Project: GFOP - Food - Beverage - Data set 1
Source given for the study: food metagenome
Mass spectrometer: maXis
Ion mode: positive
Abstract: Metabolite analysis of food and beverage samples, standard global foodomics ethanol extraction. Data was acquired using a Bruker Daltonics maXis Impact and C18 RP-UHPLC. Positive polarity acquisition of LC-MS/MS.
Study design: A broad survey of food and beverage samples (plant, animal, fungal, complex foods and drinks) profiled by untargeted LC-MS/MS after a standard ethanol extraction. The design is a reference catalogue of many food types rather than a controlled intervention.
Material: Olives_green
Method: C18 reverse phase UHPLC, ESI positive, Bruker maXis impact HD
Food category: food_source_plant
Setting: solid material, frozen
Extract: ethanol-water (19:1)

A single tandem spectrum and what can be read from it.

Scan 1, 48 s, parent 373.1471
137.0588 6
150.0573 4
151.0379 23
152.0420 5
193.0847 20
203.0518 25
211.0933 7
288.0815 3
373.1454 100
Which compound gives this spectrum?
Precursor loses C6H10O5 to 211.0933, C6H12O6 to 193.0847.
